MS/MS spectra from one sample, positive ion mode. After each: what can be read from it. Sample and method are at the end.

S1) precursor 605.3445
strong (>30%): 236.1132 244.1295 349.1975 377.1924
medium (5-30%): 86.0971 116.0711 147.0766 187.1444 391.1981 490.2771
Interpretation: Fragments with one fitting formula: 147.0766 C5H11N2O3+, 116.0711 C5H10NO2+, 86.0971 C5H12N+. Retention time: 235 s.

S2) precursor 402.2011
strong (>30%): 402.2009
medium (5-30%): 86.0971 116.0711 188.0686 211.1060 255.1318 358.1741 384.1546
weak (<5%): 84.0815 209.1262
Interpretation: [M+Na]+ of C19H29N3O5; a weak lead is Ile-Thr-Phe, CCC(C)C(N)C(=O)NC(C(=O)NC(Cc1ccccc1)C(=O)O)C(C)O or something close to it. Retention time: 235 s.
Fragment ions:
- 84.0815 C5H10N+
- 86.0971 C5H12N+
- 116.0711 C5H10NO2+
- 188.0686 C9H11NNaO2+
- 209.1262 C9H18N2NaO2+
- 211.1060 C8H16N2NaO3+
- 255.1318 C10H20N2NaO4+
- 358.1741 C17H25N3NaO4+ (loss of C2H4O)
- 402.2009 C19H29N3NaO5+ precursor

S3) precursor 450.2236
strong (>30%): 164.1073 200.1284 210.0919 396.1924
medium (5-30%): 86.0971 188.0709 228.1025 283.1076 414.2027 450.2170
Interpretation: C22H32N3O7+; most likely C22H31N3O7 as [M+H]+. No structure assigned. Retention time: 236 s.
Fragment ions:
- 86.0971 C5H12N+
- 164.1073 C10H14NO+
- 188.0709 C11H10NO2+
- 200.1284 C10H18NO3+
- 210.0919 C14H12NO+
- 228.1025 C14H14NO2+
- 396.1924 C22H26N3O4+ (loss of 3 H2O)
- 414.2027 C22H28N3O5+ (loss of 2 H2O)

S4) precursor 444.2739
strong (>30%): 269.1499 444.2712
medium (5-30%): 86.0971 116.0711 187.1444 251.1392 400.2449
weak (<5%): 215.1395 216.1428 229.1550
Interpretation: Fragments with one fitting formula: 116.0711 C5H10NO2+, 86.0971 C5H12N+. Retention time: 236 s.

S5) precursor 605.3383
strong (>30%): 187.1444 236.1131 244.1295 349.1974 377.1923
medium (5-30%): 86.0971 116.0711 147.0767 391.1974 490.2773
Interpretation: C27H49N4O11+; most likely C27H48N4O11 as [M+H]+. No structure assigned. A better scan would help confirm this. Retention time: 236 s.
Fragment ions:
- 86.0971 C5H12N+
- 116.0711 C5H10NO2+
- 147.0767 C5H11N2O3+
- 187.1444 C9H19N2O2+
- 236.1131 C9H18NO6+
- 244.1295 C10H18N3O4+
- 349.1974 C15H29N2O7+
- 377.1923 C16H29N2O8+
- 391.1974 C18H31O9+
- 490.2773 C22H40N3O9+

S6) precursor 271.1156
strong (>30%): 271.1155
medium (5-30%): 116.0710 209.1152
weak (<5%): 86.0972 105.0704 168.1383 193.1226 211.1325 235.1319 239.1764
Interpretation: Fragments with one fitting formula: 116.0710 C5H10NO2+, 105.0704 C8H9+, 86.0972 C5H12N+. Retention time: 237 s.

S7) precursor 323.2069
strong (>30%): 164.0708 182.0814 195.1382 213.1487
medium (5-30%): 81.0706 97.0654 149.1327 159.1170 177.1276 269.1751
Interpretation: Best ion formula, uncertain: C16H27N4O3+. The call may need more than this one scan. Retention time: 238 s.
Fragment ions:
- 81.0706 C6H9+
- 97.0654 C6H9O+
- 149.1327 C11H17+
- 159.1170 C12H15+
- 164.0708 C9H10NO2+
- 177.1276 C12H17O+
- 182.0814 C9H12NO3+
- 195.1382 C12H19O2+
- 213.1487 C12H21O3+
- 269.1751 C13H23N3O3+•

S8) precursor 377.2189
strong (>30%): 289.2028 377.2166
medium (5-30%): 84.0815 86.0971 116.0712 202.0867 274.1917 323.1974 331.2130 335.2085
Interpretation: Tentative formulas, best first: C19H29N4O4+ 0.68. If right, neutral C19H28N4O4, [M+H]+. Under C19H29N4O4+: main product ions: 335.2085 C17H27N4O3+, 331.2130 C18H27N4O2+, 323.1974 C17H27N2O4+, 289.2028 C16H25N4O+, 274.1917 C16H24N3O+, 202.0867 C12H12NO2+, 116.0712 C5H10NO2+, 86.0971 C5H12N+, 84.0815 C5H10N+. Precursor loses C2H2O to 335.2085, CH2O2 to 331.2130. Retention time: 239 s.

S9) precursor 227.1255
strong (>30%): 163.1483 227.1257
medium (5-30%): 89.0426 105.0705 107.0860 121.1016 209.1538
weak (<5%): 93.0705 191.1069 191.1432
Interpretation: Best ion formula, uncertain: C10H20NaO4+. This ion alone may not settle the call. Retention time: 239 s.

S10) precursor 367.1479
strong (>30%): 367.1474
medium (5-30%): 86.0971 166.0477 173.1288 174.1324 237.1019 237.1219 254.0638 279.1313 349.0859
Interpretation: Tentative formulas, best first: C15H24N2NaO7+ 0.11. Fragments with one fitting formula: 173.1288 C8H17N2O2+, 86.0971 C5H12N+. Retention time: 240 s.

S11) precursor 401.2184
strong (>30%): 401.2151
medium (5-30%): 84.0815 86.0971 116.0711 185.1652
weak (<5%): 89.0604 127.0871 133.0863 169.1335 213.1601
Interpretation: Fragments with one fitting formula: 133.0863 C6H13O3+, 127.0871 C6H11N2O+, 116.0711 C5H10NO2+, 89.0604 C4H9O2+, 86.0971 C5H12N+, 84.0815 C5H10N+. Retention time: 240 s.

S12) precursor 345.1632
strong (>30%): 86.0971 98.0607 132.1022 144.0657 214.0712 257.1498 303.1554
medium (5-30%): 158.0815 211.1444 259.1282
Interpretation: Fragments with one fitting formula: 158.0815 C7H12NO3+, 144.0657 C6H10NO3+, 132.1022 C6H14NO2+, 98.0607 C5H8NO+, 86.0971 C5H12N+. Retention time: 241 s.

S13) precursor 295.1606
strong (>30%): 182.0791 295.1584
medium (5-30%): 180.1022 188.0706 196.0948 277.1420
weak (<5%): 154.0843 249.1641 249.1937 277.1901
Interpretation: No annotation. Retention time: 242 s.

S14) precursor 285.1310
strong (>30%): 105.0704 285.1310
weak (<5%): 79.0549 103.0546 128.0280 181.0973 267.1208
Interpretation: Best ion formula, uncertain: C12H22NaO6+. Retention time: 243 s.
Fragment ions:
- 105.0704 C8H9+
- 285.1310 C12H22NaO6+ precursor

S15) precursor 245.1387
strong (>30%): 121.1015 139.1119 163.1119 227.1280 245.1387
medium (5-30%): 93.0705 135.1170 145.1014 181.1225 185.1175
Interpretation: Precursor loses H2O to 227.1280, C2H4O2 to 185.1175, CH2O2 + H2O to 181.1225. Fragments with one fitting formula: 139.1119 C9H15O+, 135.1170 C10H15+, 121.1015 C9H13+, 93.0705 C7H9+. Retention time: 243 s.

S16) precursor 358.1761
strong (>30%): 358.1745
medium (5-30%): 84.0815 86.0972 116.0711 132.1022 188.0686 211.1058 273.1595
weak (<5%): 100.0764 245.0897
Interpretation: Fragments with one fitting formula: 132.1022 C6H14NO2+, 116.0711 C5H10NO2+, 100.0764 C5H10NO+, 86.0972 C5H12N+, 84.0815 C5H10N+. Retention time: 245 s.

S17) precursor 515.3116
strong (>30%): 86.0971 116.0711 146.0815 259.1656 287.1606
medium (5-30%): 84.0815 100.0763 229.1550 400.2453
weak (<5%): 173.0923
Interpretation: Tentative formulas, best first: C29H43N2O6+ 0.69. Under C29H43N2O6+: assigned ions: 287.1606 C13H23N2O5+, 259.1656 C12H23N2O4+, 229.1550 C11H21N2O3+, 146.0815 C6H12NO3+, 116.0711 C5H10NO2+, 100.0763 C5H10NO+, 86.0971 C5H12N+, 84.0815 C5H10N+. Retention time: 247 s.

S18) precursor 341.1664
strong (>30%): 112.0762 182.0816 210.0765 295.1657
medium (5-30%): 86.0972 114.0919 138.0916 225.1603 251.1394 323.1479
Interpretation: Fragments with one fitting formula: 138.0916 C8H12NO+, 114.0919 C6H12NO+, 112.0762 C6H10NO+, 86.0972 C5H12N+. Retention time: 248 s.

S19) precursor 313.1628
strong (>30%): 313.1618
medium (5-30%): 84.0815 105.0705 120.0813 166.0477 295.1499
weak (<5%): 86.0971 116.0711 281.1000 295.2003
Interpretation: Fragments with one fitting formula: 120.0813 C8H10N+, 116.0711 C5H10NO2+, 105.0705 C8H9+, 86.0971 C5H12N+, 84.0815 C5H10N+. Retention time: 248 s.

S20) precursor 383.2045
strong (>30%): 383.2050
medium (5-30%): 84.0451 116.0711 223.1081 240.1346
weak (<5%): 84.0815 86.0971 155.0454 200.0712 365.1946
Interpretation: Tentative formulas, best first: C16H27N6O5+ 0.41. Precursor loses H2O to 365.1946. Fragments with one fitting formula: 155.0454 C6H7N2O3+, 116.0711 C5H10NO2+, 86.0971 C5H12N+, 84.0815 C5H10N+, 84.0451 C4H6NO+. Retention time: 249 s.

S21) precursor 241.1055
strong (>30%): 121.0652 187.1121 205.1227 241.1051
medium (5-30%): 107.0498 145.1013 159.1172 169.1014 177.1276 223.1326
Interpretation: Fragments with one fitting formula: 169.1014 C13H13+, 121.0652 C8H9O+. Retention time: 249 s.

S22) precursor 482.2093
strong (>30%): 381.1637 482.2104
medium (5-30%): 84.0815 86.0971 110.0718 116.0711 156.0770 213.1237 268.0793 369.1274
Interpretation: Best ion formula, uncertain: C20H33N3NaO9+. Retention time: 249 s.
Fragment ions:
- 84.0815 C5H10N+
- 86.0971 C5H12N+
- 110.0718 C5H8N3+
- 116.0711 C5H10NO2+
- 156.0770 C6H10N3O2+
- 213.1237 C10H17N2O3+
- 369.1274 C14H22N2NaO8+
- 381.1637 C16H26N2NaO7+
- 482.2104 C20H33N3NaO9+ precursor

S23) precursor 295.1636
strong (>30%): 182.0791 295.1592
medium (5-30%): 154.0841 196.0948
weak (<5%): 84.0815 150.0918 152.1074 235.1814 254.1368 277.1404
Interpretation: Fragments with one fitting formula: 152.1074 C9H14NO+, 84.0815 C5H10N+. Retention time: 250 s.

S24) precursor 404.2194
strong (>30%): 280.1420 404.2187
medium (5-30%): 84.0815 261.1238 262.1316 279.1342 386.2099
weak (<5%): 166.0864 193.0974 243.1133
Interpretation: Tentative formulas, best first: C21H30N3O5+ 0.29. Fragments with one fitting formula: 84.0815 C5H10N+. Retention time: 251 s.

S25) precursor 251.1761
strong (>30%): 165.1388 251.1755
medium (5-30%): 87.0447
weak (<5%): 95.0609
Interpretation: Best ion formula, uncertain: C14H23N2O2+. A better scan would help confirm this. Retention time: 251 s.
Fragment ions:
- 87.0447 C4H7O2+
- 165.1388 C10H17N2+ (loss of C4H6O2)
- 251.1755 C14H23N2O2+ precursor

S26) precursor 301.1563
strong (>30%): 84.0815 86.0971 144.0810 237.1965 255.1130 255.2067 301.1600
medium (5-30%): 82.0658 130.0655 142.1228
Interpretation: Fragments with one fitting formula: 144.0810 C10H10N+, 142.1228 C8H16NO+, 130.0655 C9H8N+, 86.0971 C5H12N+, 84.0815 C5H10N+, 82.0658 C5H8N+. Retention time: 252 s.

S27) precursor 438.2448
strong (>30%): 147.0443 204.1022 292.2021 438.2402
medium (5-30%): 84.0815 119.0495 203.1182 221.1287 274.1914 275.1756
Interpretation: Fragments with one fitting formula: 84.0815 C5H10N+. Retention time: 252 s.

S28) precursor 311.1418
strong (>30%): 120.0812 136.0759 311.1431
medium (5-30%): 107.0497 156.0422 205.0975 238.1229 283.1442 293.1734
weak (<5%): 146.0604
Interpretation: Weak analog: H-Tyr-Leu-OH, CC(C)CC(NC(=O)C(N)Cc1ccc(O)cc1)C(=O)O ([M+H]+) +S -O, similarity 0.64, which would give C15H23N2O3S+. Fragments with one fitting formula: 136.0759 C8H10NO+, 120.0812 C8H10N+, 107.0497 C7H7O+. Retention time: 252 s.

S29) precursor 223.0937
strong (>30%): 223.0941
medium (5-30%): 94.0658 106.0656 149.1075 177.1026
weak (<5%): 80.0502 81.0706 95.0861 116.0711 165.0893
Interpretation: Best ion formula, uncertain: C10H16NaO4+. A better scan would help confirm this. Retention time: 253 s.

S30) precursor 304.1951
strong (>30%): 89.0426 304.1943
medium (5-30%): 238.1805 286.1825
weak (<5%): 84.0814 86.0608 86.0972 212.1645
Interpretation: Tentative formulas, best first: C15H30NO3S+ 0.77. If right, neutral C15H29NO3S, [M+H]+. Under C15H30NO3S+: assigned ions: 238.1805 C14H24NO2+, 89.0426 C4H9S+. Retention time: 253 s.

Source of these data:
Organism or sample type: Mus musculus
Instrument: Q Exactive
Preparation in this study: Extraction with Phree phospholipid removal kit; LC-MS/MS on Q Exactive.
Study design: Non-targeted metabolomics of mouse fecal and plasma samples from a prebiotic (inulin) feeding study.
Material: feces
Extract: Phree phospholipid removal kit
Treatment: inulin prebiotic
Title: Plasma and Fecal Samples
